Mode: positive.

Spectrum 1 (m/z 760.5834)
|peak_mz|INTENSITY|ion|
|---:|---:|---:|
|184.0732|73|C5H15NO4P+|
|758.2167|21||
|760.5840|1000|C42H83NO8P+ (precursor)|
What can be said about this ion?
A weak lead: PC 34:1, C42H82NO8P, [M+H]+. It comes off at 10.9 min.

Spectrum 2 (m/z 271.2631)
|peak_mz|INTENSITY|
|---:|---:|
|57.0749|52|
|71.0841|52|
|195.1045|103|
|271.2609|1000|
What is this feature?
Ion formula probably C17H35O2+. It comes off at 17.8 min.

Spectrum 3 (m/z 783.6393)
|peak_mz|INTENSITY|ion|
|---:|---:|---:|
|184.0727|39|C5H15NO4P+|
|724.5795|77||
|765.6263|77|C45H86N2O5P+|
|765.6459|120||
|783.6324|603|C45H88N2O6P+ (precursor)|
|783.6403|1000|C45H88N2O6P+ (precursor)|
Which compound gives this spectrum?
Ion formula probably C45H88N2O6P+. It comes off at 13.6 min.

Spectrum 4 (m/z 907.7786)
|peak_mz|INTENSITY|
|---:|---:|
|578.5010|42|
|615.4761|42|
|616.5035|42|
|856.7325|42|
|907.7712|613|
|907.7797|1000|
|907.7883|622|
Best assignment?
Ion formula probably C59H103O6+. It comes off at 14.8 min.

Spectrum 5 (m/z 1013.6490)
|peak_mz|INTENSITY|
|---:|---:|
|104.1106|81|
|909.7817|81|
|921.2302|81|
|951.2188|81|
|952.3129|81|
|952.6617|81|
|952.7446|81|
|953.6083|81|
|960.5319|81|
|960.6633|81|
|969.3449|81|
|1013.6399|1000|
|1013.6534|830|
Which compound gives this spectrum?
Ion formula probably C48H100N2NaO14P2+. This ion alone may not settle the call. It comes off at 2.7 min.

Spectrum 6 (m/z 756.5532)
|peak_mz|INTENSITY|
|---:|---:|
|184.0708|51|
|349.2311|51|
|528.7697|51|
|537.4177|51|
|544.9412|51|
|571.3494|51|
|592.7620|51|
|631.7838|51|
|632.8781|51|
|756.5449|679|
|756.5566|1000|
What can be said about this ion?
Ion formula probably C42H79NO8P+. It comes off at 6.0 min.

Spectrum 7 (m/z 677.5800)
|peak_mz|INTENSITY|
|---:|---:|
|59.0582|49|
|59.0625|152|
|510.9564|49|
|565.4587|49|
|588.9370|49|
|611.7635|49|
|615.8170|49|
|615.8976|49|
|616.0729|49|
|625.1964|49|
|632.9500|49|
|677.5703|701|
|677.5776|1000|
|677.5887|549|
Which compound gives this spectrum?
Ion formula probably C41H77N2O5+. This ion alone may not settle the call. It comes off at 12.6 min.

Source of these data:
Organism: Homo sapiens
Preparation in this study: Plasma lipid extraction; UPLC (ACQUITY H-Class) coupled to TripleTOF 5600 mass spectrometer.
Clinical group: cervical intraepithelial neoplasia grade 1
Material: plasma
Data set: Comparable plasma lipid changes in patients with high-grade cervical intraepithelial neoplasia and patients with cervical cancer
Tags: Cervical cancer, Lipid metabolism
